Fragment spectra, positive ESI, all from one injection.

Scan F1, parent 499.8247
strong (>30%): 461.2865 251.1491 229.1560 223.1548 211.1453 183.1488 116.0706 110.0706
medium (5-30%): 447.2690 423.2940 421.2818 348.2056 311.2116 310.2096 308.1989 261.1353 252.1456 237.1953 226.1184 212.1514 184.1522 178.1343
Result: Low-mass fragments fit 116.0706 C5H10NO2+. RT 5.2 min.

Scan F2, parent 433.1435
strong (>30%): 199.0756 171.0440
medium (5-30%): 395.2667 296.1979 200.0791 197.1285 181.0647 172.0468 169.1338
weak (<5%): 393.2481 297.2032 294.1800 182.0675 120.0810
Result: [M+H]+ of C21H24N2O6S; best candidate, uncertain: CCOc1ccc2ccccc2c1C(=O)NC(C(=O)O)C1NC(C(=O)O)C(C)(C)S1. RT 5.4 min.
Peak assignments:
- 169.1338 C9H17N2O+
- 197.1285 C10H17N2O2+
- 199.0756 C13H11O2+
Ranked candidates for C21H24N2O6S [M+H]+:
- 52% CCOc1ccc2ccccc2c1C(=O)NC(C(=O)O)C1NC(C(=O)O)C(C)(C)S1
- 48% not listed

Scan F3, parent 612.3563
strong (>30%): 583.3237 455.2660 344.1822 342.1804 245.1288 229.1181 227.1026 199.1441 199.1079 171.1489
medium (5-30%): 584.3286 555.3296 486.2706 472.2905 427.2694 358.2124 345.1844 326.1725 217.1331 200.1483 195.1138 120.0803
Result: Low-mass fragments fit 120.0803 C8H10N+. Commonly read as 120.0803 (phenylalanine immonium), though other structures fit. RT 5.3 min.

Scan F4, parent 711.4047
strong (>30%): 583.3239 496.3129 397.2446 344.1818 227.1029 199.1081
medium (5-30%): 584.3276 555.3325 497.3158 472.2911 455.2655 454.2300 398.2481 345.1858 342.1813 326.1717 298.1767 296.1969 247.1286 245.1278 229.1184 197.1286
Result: Unassigned. RT 5.4 min.

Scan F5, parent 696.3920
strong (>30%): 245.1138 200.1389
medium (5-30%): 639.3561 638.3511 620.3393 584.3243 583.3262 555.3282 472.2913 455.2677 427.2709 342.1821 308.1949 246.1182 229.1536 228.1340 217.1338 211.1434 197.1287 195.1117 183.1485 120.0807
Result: Low-mass fragments fit 120.0807 C8H10N+. RT 5.6 min.

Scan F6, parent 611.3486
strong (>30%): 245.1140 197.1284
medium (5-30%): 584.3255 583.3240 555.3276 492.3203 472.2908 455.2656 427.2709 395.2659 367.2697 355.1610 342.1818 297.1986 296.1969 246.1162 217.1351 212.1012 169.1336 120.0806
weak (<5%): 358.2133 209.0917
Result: Low-mass fragments fit 169.1336 C9H17N2O+, 120.0806 C8H10N+. RT 5.1 min.

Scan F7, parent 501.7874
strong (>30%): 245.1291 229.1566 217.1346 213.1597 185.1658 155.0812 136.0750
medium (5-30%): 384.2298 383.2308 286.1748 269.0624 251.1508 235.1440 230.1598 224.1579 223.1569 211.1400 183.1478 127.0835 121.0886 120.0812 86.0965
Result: Low-mass fragments fit 120.0812 C8H10N+, 86.0965 C5H12N+. Commonly read as 120.0812 (phenylalanine immonium), 86.0965 (leucine or isoleucine immonium), though other structures fit. RT 5.3 min.

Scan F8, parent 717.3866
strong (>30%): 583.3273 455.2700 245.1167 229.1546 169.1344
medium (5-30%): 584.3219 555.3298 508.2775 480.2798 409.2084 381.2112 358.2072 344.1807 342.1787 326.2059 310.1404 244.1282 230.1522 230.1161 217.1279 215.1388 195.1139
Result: Losses from the precursor: C6H10O5 to 555.3298. RT 5.6 min.

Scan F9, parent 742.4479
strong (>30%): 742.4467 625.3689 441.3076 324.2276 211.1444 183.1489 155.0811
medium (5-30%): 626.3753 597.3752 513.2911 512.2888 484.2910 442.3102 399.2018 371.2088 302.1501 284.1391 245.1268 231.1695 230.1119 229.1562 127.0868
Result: [M+H]+ of C38H59N7O8; a weak lead is CCC(C)C(NC(=O)C(NC(=O)C1CCCN1C(=O)C(Cc1ccccc1)NC(=O)C1CCCN1C(=O)CN)C(C)CC)C(=O)NC(C(=O)O)C(C)C or something close to it. Class: Polypeptides. RT 5.2 min.
Peak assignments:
- 127.0868 C6H11N2O+
- 155.0811 C7H11N2O2+
- 183.1489 C10H19N2O+
- 211.1444 C11H19N2O2+
- 231.1695 C11H23N2O3+
- 245.1268 C14H17N2O2+
- 284.1391 C16H18N3O2+
- 324.2276 C17H30N3O3+
- 742.4467 C38H60N7O8+ (precursor)
Ranked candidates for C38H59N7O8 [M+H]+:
- 42% CCC(C)C(NC(=O)C(NC(=O)C1CCCN1C(=O)C(Cc1ccccc1)NC(=O)C1CCCN1C(=O)CN)C(C)CC)C(=O)NC(C(=O)O)C(C)C
- 12% CCC(C)C(NC(=O)C1CCCN1C(=O)C(Cc1ccccc1)NC(=O)C1CCCN1C(=O)CN)C(=O)NC(CC(C)C)C(=O)NC(C(=O)O)C(C)C
- 46% not listed

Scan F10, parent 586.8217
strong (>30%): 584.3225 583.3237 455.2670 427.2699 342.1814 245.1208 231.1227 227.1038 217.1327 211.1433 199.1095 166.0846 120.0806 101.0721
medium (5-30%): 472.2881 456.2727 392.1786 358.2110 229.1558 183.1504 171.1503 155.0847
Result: Low-mass fragments fit 155.0847 C12H11+, 120.0806 C8H10N+. Commonly read as 120.0806 (phenylalanine immonium), though other structures fit. RT 5.4 min.

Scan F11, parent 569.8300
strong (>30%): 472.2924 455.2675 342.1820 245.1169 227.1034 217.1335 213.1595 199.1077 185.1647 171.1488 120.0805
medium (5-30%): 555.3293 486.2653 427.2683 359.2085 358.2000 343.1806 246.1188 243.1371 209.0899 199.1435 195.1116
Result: Low-mass fragments fit 120.0805 C8H10N+. Commonly read as 120.0805 (phenylalanine immonium), though other structures fit. RT 5.2 min.

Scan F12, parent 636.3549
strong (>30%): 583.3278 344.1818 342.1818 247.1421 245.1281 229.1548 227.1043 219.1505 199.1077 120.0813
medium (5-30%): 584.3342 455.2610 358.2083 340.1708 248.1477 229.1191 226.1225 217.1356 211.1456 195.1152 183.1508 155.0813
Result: Low-mass fragments fit 120.0813 C8H10N+. Commonly read as 120.0813 (phenylalanine immonium), though other structures fit. RT 5.7 min.

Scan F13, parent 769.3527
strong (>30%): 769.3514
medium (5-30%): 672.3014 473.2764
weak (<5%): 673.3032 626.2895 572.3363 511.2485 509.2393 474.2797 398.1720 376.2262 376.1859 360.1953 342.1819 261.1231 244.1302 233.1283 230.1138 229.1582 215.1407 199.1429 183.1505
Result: C39H50N6NaO9+; most likely C39H50N6O9 as [M+Na]+. No structure assigned. Class: Polypeptides. This ion alone may not settle the call. RT 5.3 min.
Peak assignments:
- 199.1429 C10H19N2O2+
- 229.1582 C16H21O+
- 769.3514 C39H50N6NaO9+ (precursor)

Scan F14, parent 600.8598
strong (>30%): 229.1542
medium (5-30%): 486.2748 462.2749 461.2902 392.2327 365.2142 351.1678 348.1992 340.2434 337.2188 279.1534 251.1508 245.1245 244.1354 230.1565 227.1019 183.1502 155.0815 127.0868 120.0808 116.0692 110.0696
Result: Low-mass fragments fit 127.0868 C6H11N2O+, 120.0808 C8H10N+, 116.0692 C5H10NO2+. Commonly read as 120.0808 (phenylalanine immonium), though other structures fit. RT 5.7 min.

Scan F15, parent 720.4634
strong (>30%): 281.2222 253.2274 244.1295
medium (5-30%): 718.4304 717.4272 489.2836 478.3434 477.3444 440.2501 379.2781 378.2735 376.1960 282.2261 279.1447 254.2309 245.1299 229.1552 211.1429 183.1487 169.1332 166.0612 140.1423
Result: Low-mass fragments fit 140.1423 C9H18N+. RT 5.1 min.

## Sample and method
Source: Staphylococcus aureus
Mass spectrometer: impact
Run details: strain: TCH1516; medium: CA-MHB; method: positive polarity, MS2; time: 3.5 h
Dataset: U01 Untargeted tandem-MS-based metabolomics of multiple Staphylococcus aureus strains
